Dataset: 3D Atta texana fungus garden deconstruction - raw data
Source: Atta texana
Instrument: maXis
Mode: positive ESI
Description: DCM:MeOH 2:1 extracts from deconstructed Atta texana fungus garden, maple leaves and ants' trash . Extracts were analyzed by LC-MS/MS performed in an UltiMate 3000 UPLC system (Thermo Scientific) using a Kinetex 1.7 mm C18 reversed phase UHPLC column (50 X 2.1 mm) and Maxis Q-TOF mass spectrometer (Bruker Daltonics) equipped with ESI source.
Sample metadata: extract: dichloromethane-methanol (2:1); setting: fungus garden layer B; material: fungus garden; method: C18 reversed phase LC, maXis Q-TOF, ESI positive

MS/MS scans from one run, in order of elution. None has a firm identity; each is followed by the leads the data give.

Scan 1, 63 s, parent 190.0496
162.0547; 100% <C9H8NO2+>
144.0441; 18% <C9H6NO+>
116.0495; 13% <C8H6N+>
163.0577; 12%
134.0609; 5%
190.0499; 3% <C10H8NO3+ (precursor)>
What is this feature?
[M+H]+ of C10H7NO3, probably Kynurenic acid, O=C(O)c1cc(=O)c2ccccc2[nH]1.
Chance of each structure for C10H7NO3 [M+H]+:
  Kynurenic acid, O=C(O)c1cc(=O)c2ccccc2[nH]1 (0.80)
  8-hydroxy-2-quinolinecarboxylic acid, O=C(O)c1ccc2cccc(O)c2n1 (0.05)
  not listed (0.15)

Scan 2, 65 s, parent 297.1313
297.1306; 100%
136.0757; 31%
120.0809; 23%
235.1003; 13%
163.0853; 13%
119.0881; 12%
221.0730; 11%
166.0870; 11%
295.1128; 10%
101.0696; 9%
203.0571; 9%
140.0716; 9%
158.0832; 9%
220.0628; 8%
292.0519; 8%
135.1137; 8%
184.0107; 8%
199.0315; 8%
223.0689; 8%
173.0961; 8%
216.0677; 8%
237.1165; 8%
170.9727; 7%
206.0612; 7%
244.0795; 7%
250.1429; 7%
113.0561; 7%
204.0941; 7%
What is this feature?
Low-mass fragments fit 136.0757 C8H10NO+, 120.0809 C8H10N+. Formula: undetermined. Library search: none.

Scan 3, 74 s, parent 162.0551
162.0544; 100% <C9H8NO2+ (precursor)>
116.0488; 22% <C8H6N+>
144.0436; 11% <C9H6NO+>
121.0345; 4%
99.0166; 4%
139.9758; 4%
117.0509; 4%
133.0353; 3%
132.9730; 3%
135.0835; 3%
Best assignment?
Likely formula C9H7NO2 ([M+H]+, ion C9H8NO2+). A better scan would help confirm this.
Chance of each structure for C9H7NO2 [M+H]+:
  2,8-Quinolinediol, O=c1ccc2cccc(O)c2[nH]1 (0.19)
  Quinoline-4,8-diol, Oc1ccnc2c(O)cccc12 (0.05)
  not listed (0.76)

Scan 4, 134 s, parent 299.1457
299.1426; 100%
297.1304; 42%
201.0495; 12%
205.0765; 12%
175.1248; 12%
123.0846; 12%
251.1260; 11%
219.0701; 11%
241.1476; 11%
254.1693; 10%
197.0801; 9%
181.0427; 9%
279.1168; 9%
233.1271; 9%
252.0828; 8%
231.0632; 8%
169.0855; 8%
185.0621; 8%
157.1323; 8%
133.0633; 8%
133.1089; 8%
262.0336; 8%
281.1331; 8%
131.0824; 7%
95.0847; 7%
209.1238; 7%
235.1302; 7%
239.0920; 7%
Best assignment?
Neutral losses: CH2O2 + H2O to 235.1302. Low-mass fragments fit 95.0847 C7H11+. Formula: undetermined. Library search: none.

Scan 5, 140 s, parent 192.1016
192.1019; 100% <C11H14NO2+ (precursor)>
150.0907; 42% <C9H12NO+>
134.0586; 17%
108.0802; 16% <C7H10N+>
173.0714; 9%
149.0828; 8% <C9H11NO+•>
181.0727; 7%
151.0942; 7%
107.0733; 5% <C7H9N+•>
174.0778; 5%
106.0661; 4%
164.0749; 4%
135.0417; 4%
119.0863; 3% <C9H11+>
145.1038; 3%
107.0488; 3% <C7H7O+>
122.0569; 3%
162.0562; 2%
105.0687; 2%
144.0445; 2% <C9H6NO+>
117.0560; 2%
128.0620; 2%
163.0602; 2%
151.1151; 2%
121.0920; 2%
122.0196; 2%
182.0765; 2%
130.0645; 2%
What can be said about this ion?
Ion formula C11H14NO2+; adduct and structure open. A better scan would help confirm this.

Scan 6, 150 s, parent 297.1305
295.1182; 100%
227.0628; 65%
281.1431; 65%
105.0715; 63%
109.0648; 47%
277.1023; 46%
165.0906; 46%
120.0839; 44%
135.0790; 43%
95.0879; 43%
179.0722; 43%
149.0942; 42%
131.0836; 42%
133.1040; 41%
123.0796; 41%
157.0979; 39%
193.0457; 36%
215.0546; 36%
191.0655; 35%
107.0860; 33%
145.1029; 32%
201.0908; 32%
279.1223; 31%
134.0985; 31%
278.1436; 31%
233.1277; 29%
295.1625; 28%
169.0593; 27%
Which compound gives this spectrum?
Neutral losses: C6H10O5 to 135.0790. Low-mass fragments fit 109.0648 C7H9O+, 107.0860 C8H11+. Formula: undetermined. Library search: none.

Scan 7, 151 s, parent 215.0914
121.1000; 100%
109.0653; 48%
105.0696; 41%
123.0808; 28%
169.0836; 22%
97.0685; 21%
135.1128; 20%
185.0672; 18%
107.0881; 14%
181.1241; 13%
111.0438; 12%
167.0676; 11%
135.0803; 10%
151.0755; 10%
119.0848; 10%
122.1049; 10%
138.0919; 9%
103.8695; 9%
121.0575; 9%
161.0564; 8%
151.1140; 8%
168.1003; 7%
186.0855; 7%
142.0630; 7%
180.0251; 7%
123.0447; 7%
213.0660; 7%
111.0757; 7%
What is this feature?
Best ion formula, uncertain: C10H15O5+.

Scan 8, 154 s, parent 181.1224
121.1014; 100% <C9H13+>
105.0700; 49% <C8H9+>
107.0839; 19%
123.0793; 15% <C8H11O+>
135.1184; 14%
119.0844; 13%
103.0562; 11%
131.9745; 9%
147.0269; 6%
139.1146; 6%
120.0438; 6%
107.0395; 5%
124.0346; 5%
97.9736; 5%
133.1045; 5%
106.0714; 4%
161.0984; 4%
154.9892; 4%
120.0602; 4%
128.0594; 4%
108.0844; 4%
117.0682; 4%
98.0682; 4%
137.0638; 4%
97.0629; 4%
137.0957; 4%
Which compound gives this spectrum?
Likely formula C11H16O2 ([M+H]+, ion C11H17O2+). A better scan would help confirm this.

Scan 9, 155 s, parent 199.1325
121.1018; 100% <C9H13+>
105.0697; 37% <C8H9+>
119.0878; 26%
106.0759; 15%
197.0707; 10%
139.0783; 9%
97.0647; 9% <C6H9O+>
95.0500; 8% <C6H7O+>
182.1558; 8%
103.0533; 7% <C8H7+>
123.0814; 7%
174.9716; 7%
166.0116; 7%
181.1253; 7%
122.1055; 7%
107.0871; 7%
170.1135; 6%
119.0612; 6%
163.1160; 6%
116.0515; 5%
194.9887; 5%
131.0493; 5%
182.0756; 5%
125.0050; 5%
133.0768; 5%
152.1086; 5%
181.0733; 5%
128.0627; 5%
What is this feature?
Ion formula C11H19O3+; adduct and structure open. A better scan would help confirm this.

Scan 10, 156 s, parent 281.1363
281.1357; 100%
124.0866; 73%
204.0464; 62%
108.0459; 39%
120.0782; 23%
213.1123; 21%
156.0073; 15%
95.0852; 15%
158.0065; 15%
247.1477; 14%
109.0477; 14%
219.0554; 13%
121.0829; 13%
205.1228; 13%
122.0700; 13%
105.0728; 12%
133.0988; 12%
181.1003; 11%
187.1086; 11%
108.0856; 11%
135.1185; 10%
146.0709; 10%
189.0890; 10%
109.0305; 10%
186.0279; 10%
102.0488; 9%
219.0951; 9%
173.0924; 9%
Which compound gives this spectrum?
Neutral losses: H2S to 247.1477. Low-mass fragments fit 146.0709 C8H8N3+, 124.0866 C6H10N3+, 95.0852 C7H11+. Formula: undetermined. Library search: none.

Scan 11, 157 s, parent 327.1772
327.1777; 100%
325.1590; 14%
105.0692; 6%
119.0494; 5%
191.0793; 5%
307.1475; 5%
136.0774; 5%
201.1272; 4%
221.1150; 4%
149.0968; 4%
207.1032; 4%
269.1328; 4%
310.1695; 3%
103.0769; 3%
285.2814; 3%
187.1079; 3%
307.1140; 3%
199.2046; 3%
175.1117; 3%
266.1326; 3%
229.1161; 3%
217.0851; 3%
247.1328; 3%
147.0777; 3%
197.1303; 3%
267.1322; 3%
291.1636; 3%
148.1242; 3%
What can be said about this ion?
Best ion formula, uncertain: C16H24N4NaO2+. A better scan would help confirm this.

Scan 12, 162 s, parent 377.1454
243.0871; 100%
377.1454; 27% <C17H21N4O6+ (precursor)>
172.0869; 23% <C10H10N3+>
244.0910; 13%
216.0777; 10%
359.1307; 7%
245.0888; 7%
195.1048; 6%
159.0925; 6% <C10H11N2+>
235.1336; 5% <C14H19O3+>
200.0826; 5% <C11H10N3O+>
375.2455; 5%
159.1145; 4%
109.0657; 4% <C7H9O+>
160.0720; 4% <C5H10N3O3+>
328.0499; 4%
272.1671; 4%
345.1207; 4%
362.0680; 4%
323.1917; 4%
119.0875; 4%
303.1193; 4%
174.1033; 4%
263.1458; 3%
293.1255; 3%
173.0904; 3%
247.1753; 3%
199.1136; 3%
Which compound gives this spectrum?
[M+H]+ of C17H20N4O6, probably Riboflavin, Cc1cc2nc3c(=O)[nH]c(=O)nc-3n(CC(O)C(O)C(O)CO)c2cc1C. Class: Pteridines and derivatives.
Chance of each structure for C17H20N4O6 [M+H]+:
  Riboflavin, Cc1cc2nc3c(=O)[nH]c(=O)nc-3n(CC(O)C(O)C(O)CO)c2cc1C (0.89)
  not listed (0.11)

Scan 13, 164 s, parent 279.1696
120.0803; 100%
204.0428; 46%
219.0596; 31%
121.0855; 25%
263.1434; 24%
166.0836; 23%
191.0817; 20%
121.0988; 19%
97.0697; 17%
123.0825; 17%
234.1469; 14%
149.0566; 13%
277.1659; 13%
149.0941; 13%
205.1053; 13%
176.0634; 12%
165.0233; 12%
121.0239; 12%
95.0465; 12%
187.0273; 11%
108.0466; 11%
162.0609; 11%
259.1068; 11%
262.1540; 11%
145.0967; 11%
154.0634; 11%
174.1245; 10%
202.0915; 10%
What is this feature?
Best ion formula, uncertain: C15H23N2O3+. Some main peaks are unassigned, so the spectrum may be mixed.

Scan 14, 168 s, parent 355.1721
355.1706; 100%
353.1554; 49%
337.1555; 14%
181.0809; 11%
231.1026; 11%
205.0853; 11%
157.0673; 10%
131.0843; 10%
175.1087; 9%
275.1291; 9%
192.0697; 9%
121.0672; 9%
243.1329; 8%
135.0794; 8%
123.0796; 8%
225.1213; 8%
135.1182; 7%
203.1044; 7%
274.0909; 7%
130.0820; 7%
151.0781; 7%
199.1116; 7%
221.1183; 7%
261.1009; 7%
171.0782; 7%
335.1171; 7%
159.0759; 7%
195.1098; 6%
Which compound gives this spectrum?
Neutral losses: C6H12O6 to 175.1087. Low-mass fragments fit 159.0759 C6H11N2O3+. Formula: undetermined. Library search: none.

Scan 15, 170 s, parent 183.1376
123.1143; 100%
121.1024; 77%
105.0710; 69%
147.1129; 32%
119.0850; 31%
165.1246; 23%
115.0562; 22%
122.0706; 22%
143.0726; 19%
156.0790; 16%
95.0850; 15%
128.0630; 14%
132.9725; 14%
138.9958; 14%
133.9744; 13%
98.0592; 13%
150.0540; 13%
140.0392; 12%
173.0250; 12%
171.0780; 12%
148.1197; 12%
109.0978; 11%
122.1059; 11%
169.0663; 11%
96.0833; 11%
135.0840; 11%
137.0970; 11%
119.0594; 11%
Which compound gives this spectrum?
Likely formula C11H18O2 ([M+H]+, ion C11H19O2+).

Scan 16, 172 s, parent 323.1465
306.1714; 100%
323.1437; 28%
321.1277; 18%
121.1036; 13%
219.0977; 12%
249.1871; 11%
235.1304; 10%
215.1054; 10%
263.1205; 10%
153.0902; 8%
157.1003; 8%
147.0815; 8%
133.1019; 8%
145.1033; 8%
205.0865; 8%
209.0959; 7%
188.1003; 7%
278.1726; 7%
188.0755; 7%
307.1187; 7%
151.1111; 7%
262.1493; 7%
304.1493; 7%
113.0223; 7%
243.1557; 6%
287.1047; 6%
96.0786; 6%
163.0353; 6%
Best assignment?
Best ion formula, uncertain: C15H24NaO6+. A better scan would help confirm this. Some main peaks are unassigned, so the spectrum may be mixed.

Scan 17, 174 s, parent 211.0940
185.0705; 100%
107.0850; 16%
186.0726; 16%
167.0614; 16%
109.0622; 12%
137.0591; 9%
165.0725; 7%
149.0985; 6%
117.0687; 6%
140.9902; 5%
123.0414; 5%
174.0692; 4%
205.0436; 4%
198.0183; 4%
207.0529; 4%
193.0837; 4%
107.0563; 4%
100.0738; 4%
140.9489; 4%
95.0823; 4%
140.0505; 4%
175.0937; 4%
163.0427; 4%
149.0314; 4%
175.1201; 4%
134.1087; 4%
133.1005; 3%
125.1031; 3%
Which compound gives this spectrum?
Best ion formula, uncertain: C9H16NaO4+. A better scan would help confirm this. Some main peaks are unassigned, so the spectrum may be mixed.

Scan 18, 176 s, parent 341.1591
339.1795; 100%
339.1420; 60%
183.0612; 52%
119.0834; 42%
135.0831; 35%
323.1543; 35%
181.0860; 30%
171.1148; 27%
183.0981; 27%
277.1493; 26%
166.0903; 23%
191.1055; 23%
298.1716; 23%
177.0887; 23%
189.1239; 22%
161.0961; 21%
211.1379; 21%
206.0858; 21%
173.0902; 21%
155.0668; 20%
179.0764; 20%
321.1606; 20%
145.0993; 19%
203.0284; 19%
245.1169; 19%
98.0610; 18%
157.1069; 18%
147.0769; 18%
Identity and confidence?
Best ion formula, uncertain: C17H25O7+.

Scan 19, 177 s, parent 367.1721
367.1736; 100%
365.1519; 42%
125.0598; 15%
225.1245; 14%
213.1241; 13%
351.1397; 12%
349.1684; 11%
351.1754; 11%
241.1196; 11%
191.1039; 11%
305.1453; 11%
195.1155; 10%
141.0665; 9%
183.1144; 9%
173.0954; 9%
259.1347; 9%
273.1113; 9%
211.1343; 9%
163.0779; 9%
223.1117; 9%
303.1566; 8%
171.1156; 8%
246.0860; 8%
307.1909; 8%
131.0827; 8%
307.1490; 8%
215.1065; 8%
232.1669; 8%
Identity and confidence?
Best ion formula, uncertain: C17H28NaO7+. A better scan would help confirm this.
